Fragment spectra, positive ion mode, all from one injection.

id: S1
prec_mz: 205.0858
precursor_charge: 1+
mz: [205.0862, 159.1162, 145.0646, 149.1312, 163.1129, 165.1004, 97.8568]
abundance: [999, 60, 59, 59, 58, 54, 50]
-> Ion formula probably C12H13O3+. This scan alone may not settle the call. tR 6.1 min.

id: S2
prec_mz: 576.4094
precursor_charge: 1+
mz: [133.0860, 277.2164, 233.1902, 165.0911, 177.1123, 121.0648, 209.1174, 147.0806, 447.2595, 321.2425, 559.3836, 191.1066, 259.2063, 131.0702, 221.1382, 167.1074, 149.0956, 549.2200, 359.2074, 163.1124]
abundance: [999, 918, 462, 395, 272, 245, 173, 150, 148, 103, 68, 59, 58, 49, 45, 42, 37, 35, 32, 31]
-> [M+NH4]+ of C30H54O9; best candidate, uncertain: Anapoe-X-114, CC(C)(C)CC(C)(C)c1ccc(OCCOCCOCCOCCOCCOCCOCCOCCO)cc1. Class: Benzene and substituted derivatives. Estimated probability 0.61. tR 6.0 min.
Fragment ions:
- 559.3836 C30H55O9+ loss of NH3
- 447.2595 C22H39O9+ loss of C8H19N
- 277.2164 C18H29O2+
- 259.2063 C18H27O+
- 233.1902 C16H25O+
- 221.1382 C10H21O5+
- 209.1174 C12H17O3+
- 191.1066 C12H15O2+
- 177.1123 C8H17O4+
- 167.1074 C10H15O2+
- 165.0911 C10H13O2+
- 147.0806 C10H11O+
- 133.0860 C6H13O3+
- 131.0702 C6H11O3+
- 121.0648 C8H9O+
Chance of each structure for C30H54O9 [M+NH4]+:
- Anapoe-X-114, CC(C)(C)CC(C)(C)c1ccc(OCCOCCOCCOCCOCCOCCOCCOCCO)cc1: 0.61
- none of these: 0.39

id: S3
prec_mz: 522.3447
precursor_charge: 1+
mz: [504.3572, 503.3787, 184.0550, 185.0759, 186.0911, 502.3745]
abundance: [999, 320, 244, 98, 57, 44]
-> Ion formula probably C26H51NO7P+. What was isolated is the M+2 isotope of that ion. tR 6.8 min.

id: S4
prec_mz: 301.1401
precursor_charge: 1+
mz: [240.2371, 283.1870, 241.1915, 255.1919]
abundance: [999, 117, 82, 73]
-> Ion formula probably C16H22NaO4+. This scan alone may not settle the call. Much of the strong signal is not assigned to this ion. tR 6.8 min.

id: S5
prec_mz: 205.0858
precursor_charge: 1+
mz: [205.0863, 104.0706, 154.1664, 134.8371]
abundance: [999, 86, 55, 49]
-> Ion formula probably C12H13O3+. tR 6.3 min.

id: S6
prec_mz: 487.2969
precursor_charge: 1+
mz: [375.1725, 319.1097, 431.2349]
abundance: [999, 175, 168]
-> [M+H]+ of C29H43O4P; best candidate, uncertain: CC(C)(C)c1cc2c(c(C(C)(C)C)c1)OP(=O)(O)Oc1c(cc(C(C)(C)C)cc1C(C)(C)C)C2. Class: Organic phosphoric acids and derivatives. Estimated probability 0.54. tR 5.9 min.
Fragment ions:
- 431.2349 C25H36O4P+ loss of C4H8
- 375.1725 C21H28O4P+ loss of C8H16
- 319.1097 C17H20O4P+ loss of C12H24
Chance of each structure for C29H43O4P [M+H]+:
- CC(C)(C)c1cc2c(c(C(C)(C)C)c1)OP(=O)(O)Oc1c(cc(C(C)(C)C)cc1C(C)(C)C)C2: 0.54
- CC(C)(C)c1ccc2c(C(C)(C)C)c1Cc1c(C(C)(C)C)ccc(c1C(C)(C)C)OP(=O)(O)O2: 0.04
- COP1(=O)Oc2c(cc(C(C)(C)C)cc2C(C)(C)C)-c2cc(C(C)(C)C)cc(C(C)(C)C)c2O1: 0.04
- CC(C)(C)c1cc2c(c(C(C)(C)C)c1)Cc1c(cc(C(C)(C)C)cc1C(C)(C)C)OP(=O)(O)O2: 0.04
- none of these: 0.34

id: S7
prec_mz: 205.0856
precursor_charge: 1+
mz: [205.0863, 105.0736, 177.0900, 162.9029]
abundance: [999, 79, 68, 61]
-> Ion formula probably C12H13O3+. This scan alone may not settle the call. tR 6.8 min.

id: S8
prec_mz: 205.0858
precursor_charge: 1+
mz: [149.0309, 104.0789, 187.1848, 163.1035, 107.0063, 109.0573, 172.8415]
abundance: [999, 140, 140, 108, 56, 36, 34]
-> Ion formula probably C12H13O3+. This scan alone may not settle the call. Much of the strong signal is not assigned to this ion. tR 6.1 min.

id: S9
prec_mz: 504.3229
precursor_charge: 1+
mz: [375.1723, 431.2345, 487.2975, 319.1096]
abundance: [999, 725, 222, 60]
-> Ion formula probably C29H47NO4P+. Estimated probability 0.59. tR 6.0 min.
Fragment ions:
- 487.2975 C29H44O4P+ loss of NH3
- 431.2345 C25H36O4P+ loss of C4H11N
- 375.1723 C21H28O4P+ loss of C8H19N
- 319.1096 C17H20O4P+ loss of C12H27N
Chance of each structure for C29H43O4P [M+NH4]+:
- CC(C)(C)c1cc2c(c(C(C)(C)C)c1)OP(=O)(O)Oc1c(cc(C(C)(C)C)cc1C(C)(C)C)C2: 0.47
- none of these: 0.53

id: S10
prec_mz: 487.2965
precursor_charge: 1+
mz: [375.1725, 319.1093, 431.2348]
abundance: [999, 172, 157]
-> [M+H]+ of C29H43O4P; best candidate, uncertain: CC(C)(C)c1cc2c(c(C(C)(C)C)c1)OP(=O)(O)Oc1c(cc(C(C)(C)C)cc1C(C)(C)C)C2. Class: Organic phosphoric acids and derivatives. Estimated probability 0.53. tR 6.0 min.
Fragment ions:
- 431.2348 C25H36O4P+ loss of C4H8
- 375.1725 C21H28O4P+ loss of C8H16
- 319.1093 C17H20O4P+ loss of C12H24
Chance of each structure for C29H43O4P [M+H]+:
- CC(C)(C)c1cc2c(c(C(C)(C)C)c1)OP(=O)(O)Oc1c(cc(C(C)(C)C)cc1C(C)(C)C)C2: 0.53
- CC(C)(C)c1ccc2c(C(C)(C)C)c1Cc1c(C(C)(C)C)ccc(c1C(C)(C)C)OP(=O)(O)O2: 0.04
- COP1(=O)Oc2c(cc(C(C)(C)C)cc2C(C)(C)C)-c2cc(C(C)(C)C)cc(C(C)(C)C)c2O1: 0.04
- CC(C)(C)c1cc2c(c(C(C)(C)C)c1)Cc1c(cc(C(C)(C)C)cc1C(C)(C)C)OP(=O)(O)O2: 0.04
- none of these: 0.35

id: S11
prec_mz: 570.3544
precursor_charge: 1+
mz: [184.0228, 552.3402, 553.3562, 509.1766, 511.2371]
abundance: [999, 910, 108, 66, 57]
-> Composition C30H53NO7P+; not identified further. This scan alone may not settle the call. tR 6.8 min.

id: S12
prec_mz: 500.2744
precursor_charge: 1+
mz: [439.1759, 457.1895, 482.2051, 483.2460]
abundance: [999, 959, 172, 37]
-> Composition C23H44NNaO7P+; not identified further. This scan alone may not settle the call. Much of the strong signal is not assigned to this ion. tR 7.1 min.

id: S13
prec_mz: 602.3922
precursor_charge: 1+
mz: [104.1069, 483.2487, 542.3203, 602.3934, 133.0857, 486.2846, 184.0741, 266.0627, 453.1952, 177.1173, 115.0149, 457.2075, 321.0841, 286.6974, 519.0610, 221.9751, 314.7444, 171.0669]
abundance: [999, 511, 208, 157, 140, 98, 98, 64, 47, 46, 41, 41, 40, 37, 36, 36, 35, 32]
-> By mass alone: 133.0857 C6H13O3+, 104.1069 C5H14NO+. Formula: undetermined. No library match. tR 6.8 min.

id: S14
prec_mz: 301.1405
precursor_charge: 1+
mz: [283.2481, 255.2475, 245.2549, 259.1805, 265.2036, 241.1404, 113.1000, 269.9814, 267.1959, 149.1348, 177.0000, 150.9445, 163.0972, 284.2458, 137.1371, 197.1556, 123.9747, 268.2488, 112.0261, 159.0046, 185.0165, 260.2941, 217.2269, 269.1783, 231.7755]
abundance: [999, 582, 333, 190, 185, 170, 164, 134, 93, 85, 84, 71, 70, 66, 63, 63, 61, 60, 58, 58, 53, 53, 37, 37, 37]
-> Ion formula probably C16H22NaO4+. tR 6.3 min.

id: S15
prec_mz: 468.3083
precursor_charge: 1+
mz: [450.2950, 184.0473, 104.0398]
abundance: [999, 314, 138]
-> Ion formula probably C22H47NO7P+. This scan alone may not settle the call. tR 6.3 min.

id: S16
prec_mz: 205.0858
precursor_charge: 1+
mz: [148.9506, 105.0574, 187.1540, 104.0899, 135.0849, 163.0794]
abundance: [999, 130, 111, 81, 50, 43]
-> Composition C12H13O3+; not identified further. This scan alone may not settle the call. Much of the strong signal is not assigned to this ion. tR 6.3 min.

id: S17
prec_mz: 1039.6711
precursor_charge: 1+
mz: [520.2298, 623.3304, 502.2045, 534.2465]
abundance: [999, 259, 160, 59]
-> Ion formula probably C52H101N2O14P2+. This scan alone may not settle the call. Much of the strong signal is not assigned to this ion. tR 6.9 min.

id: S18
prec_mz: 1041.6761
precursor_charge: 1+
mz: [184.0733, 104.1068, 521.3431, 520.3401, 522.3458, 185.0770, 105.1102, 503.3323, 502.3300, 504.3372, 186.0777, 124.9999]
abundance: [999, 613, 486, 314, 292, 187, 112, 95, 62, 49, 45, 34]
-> Ion formula probably C52H101N2O14P2+. What was isolated is the M+2 isotope of that ion. Estimated probability 0.79. tR 6.9 min.

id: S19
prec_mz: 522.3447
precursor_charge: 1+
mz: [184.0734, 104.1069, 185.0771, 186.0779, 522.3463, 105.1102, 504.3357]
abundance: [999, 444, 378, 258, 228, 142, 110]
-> Tentatively the lipid LPC 18:2 (C26H50NO7P, [M+H]+). What was isolated is the M+2 isotope of that ion. Estimated probability 0.58. tR 6.8 min.

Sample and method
Source: Homo sapiens
Instrument: LTQ Velos ETD
Material: blood plasma
Clinical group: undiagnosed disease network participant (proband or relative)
Method: LC-MS/MS lipidomics positive mode
Study: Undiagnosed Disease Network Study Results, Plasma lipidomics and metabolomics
